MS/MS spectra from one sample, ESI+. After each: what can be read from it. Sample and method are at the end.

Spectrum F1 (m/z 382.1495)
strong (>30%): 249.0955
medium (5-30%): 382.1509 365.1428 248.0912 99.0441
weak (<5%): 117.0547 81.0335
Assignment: Small ions: 99.0441 C5H7O2+. Candidate ion formulas, none certain: C19H28NO3S2+ (score 0.09, explains 86%). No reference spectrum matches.

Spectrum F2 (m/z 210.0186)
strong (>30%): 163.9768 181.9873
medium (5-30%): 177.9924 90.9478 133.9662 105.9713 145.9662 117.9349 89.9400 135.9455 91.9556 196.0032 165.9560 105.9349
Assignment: Reads as inorganic or metal-containing ion.

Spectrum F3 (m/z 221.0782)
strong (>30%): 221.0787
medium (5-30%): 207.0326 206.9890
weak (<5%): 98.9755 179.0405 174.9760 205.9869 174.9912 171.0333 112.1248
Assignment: Reads as magnesium adduct ion (MgC8H18O3Cl+).

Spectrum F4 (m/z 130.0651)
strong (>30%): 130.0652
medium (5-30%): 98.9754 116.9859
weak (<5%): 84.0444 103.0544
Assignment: Ion formula C9H8N+; adduct and structure open. Possibly formed in the source.

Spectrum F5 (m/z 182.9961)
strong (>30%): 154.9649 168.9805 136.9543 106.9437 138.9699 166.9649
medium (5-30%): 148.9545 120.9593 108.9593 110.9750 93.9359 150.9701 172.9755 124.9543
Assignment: Reads as inorganic or metal-containing ion.

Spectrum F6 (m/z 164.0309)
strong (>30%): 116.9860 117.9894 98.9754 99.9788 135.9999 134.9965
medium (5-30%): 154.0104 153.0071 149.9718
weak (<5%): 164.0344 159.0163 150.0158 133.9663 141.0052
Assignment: Neutral losses: C2H4 to 135.9999, C2H6O to 117.9894. No formula scored well. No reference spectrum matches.

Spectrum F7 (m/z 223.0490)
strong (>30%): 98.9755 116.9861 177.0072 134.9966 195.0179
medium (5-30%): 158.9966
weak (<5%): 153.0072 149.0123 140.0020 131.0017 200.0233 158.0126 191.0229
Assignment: Reads as calcium adduct ion (CaC6H15O6+).

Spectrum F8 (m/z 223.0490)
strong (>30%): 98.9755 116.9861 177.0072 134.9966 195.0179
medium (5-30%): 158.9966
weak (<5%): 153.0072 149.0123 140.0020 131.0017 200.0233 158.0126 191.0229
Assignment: Reads as calcium adduct ion (CaC6H15O6+).

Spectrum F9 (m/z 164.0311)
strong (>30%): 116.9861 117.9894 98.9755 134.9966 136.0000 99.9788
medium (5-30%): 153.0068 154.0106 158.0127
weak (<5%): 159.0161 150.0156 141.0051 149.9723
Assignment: Neutral losses: C2H4 to 136.0000, C2H6O to 117.9894. No formula scored well. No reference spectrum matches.

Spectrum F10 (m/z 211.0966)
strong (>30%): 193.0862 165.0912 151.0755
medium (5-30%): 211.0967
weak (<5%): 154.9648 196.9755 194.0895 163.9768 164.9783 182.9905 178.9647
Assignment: [M+H]+ of C11H14O4; a weak lead is 3-(3,5-dimethoxyphenyl)propanoic acid, COc1cc(CCC(=O)O)cc(OC)c1 or something close to it.
Possible structures for C11H14O4 [M+H]+ (probability): 3-(3,5-dimethoxyphenyl)propanoic acid, COc1cc(CCC(=O)O)cc(OC)c1 (0.38); none of these (0.62)
Annotated peaks: m/z 151.0755 C9H11O2+; m/z 165.0912 C10H13O2+; m/z 193.0862 C11H13O3+; m/z 211.0967 precursor

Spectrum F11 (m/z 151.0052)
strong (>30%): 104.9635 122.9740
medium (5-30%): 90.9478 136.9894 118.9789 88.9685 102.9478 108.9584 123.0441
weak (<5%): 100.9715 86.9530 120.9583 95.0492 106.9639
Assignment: Reads as inorganic or metal-containing ion.

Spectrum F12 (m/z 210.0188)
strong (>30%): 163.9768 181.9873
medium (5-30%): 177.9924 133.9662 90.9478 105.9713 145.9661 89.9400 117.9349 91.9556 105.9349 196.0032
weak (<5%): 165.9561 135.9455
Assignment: Reads as inorganic or metal-containing ion.

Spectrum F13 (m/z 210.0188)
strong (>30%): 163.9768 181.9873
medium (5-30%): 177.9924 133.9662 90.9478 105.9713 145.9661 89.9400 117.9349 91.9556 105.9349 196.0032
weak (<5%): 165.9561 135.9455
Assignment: Reads as inorganic or metal-containing ion.

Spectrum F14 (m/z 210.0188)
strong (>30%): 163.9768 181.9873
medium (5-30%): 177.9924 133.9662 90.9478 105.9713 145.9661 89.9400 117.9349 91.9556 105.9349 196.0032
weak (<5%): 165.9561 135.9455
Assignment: Reads as inorganic or metal-containing ion.

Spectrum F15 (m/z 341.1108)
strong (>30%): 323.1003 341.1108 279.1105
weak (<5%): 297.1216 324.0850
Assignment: Tentative composition C16H18N2NaO5+.
Annotated peaks: m/z 279.1105 C15H16N2NaO2+; m/z 323.1003 C16H16N2NaO4+; m/z 341.1108 precursor

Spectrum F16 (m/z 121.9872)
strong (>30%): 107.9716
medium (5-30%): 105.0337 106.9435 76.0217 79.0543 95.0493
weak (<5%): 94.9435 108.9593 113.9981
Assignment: Reads as inorganic or metal-containing ion.

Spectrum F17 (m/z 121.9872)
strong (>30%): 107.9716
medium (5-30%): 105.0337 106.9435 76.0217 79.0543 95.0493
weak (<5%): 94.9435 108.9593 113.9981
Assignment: Reads as inorganic or metal-containing ion.

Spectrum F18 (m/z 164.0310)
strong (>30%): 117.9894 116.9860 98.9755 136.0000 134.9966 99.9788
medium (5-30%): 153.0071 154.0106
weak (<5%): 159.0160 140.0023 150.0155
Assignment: Neutral losses: C2H4 to 136.0000, C2H6O to 117.9894. No formula scored well. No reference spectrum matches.

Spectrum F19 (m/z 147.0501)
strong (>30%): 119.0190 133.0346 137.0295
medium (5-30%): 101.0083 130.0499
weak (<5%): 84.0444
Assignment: Neutral losses: C2H4 to 119.0190. No formula scored well. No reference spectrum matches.

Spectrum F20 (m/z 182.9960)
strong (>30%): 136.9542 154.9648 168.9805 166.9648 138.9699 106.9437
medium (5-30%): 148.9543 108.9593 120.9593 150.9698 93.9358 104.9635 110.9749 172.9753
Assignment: Reads as inorganic or metal-containing ion.

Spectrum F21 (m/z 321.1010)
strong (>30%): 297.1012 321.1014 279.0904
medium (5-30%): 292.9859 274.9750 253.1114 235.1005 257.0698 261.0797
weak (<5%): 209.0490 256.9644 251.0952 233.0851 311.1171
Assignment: Reads as metal adduct ion.

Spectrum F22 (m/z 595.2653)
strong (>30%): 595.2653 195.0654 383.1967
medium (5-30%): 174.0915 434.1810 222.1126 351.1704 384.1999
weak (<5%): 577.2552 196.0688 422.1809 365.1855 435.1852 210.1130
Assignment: [M+H]+ of C32H38N2O9; a weak lead is COC(=O)C1C(O)C(OC(=O)c2cc(OC)c(OC)c(OC)c2)CC2CN3CCc4c([nH]c5cc(OC)ccc45)C3CC21 or something close to it.
Possible structures for C32H38N2O9 [M+H]+ (probability): COC(=O)C1C(O)C(OC(=O)c2cc(OC)c(OC)c(OC)c2)CC2CN3CCc4c([nH]c5cc(OC)ccc45)C3CC21 (0.28); COC(=O)C1C2CC3c4[nH]c5cc(OC)ccc5c4CCN3CC2CC(O)C1OC(=O)c1cc(OC)c(OC)c(OC)c1 (0.03); none of these (0.69)
Annotated peaks: m/z 174.0915 C11H12NO+; m/z 195.0654 C10H11O4+; m/z 222.1126 C12H16NO3+; m/z 351.1704 C21H23N2O3+; m/z 365.1855 C22H25N2O3+; m/z 383.1967 C22H27N2O4+; m/z 422.1809 C21H28NO8+; m/z 434.1810 C22H28NO8+; m/z 577.2552 C32H37N2O8+; m/z 595.2653 precursor

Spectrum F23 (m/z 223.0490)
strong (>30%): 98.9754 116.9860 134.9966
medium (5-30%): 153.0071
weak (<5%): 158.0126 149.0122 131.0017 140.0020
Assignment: Reads as calcium adduct ion (CaC6H15O6+).

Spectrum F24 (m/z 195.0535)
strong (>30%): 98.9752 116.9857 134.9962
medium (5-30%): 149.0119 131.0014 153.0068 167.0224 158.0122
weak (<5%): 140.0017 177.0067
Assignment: Reads as calcium adduct ion (CaC5H15O5+).

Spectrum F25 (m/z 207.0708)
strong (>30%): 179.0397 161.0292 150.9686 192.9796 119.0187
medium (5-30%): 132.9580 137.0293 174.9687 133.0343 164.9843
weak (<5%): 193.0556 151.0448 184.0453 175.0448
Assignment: Neutral losses: C2H4 to 179.0397, C2H6O to 161.0292. No formula scored well. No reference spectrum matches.

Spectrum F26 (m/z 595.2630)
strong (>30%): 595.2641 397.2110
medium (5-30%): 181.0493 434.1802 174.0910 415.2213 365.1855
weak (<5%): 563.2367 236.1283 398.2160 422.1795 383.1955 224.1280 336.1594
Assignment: Likely formula C32H38N2O9 ([M+H]+, ion C32H39N2O9+).
Possible structures for C32H38N2O9 [M+H]+ (probability): COc1ccc2c3c([nH]c2c1)C1CC2C(CC(OC(=O)c4cc(OC)c(O)c(OC)c4)C(OC)C2OC(C)=O)CN1CC3 (0.16); COC(=O)C1C2CC3c4[nH]c5cc(OC)ccc5c4CCN3CC2CC(OC(=O)c2cc(OC)c(O)c(OC)c2)C1OC (in silico) (0.04); none of these (0.80)
Annotated peaks: m/z 174.0910 C11H12NO+; m/z 181.0493 C9H9O4+; m/z 224.1280 C12H18NO3+; m/z 236.1283 C13H18NO3+; m/z 365.1855 C22H25N2O3+; m/z 383.1955 C22H27N2O4+; m/z 397.2110 C23H29N2O4+; m/z 415.2213 C23H31N2O5+; m/z 422.1795 C21H28NO8+; m/z 434.1802 C22H28NO8+; m/z 563.2367 C31H35N2O8+; m/z 595.2641 precursor

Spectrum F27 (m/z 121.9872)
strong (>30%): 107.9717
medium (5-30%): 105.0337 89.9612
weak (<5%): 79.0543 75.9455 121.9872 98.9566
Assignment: Reads as inorganic or metal-containing ion.

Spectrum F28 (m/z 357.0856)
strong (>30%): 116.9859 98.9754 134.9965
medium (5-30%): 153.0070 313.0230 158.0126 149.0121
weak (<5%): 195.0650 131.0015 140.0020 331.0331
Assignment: Reads as calcium adduct ion (CaC14H21O8+).

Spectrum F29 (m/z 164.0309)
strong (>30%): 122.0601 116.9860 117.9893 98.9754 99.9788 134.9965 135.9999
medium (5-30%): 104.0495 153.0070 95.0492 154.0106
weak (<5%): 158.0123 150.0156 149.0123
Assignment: Neutral losses: C2H4 to 135.9999, C2H6O to 117.9893. Small ions: 95.0492 C6H7O+. No formula scored well. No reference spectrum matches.
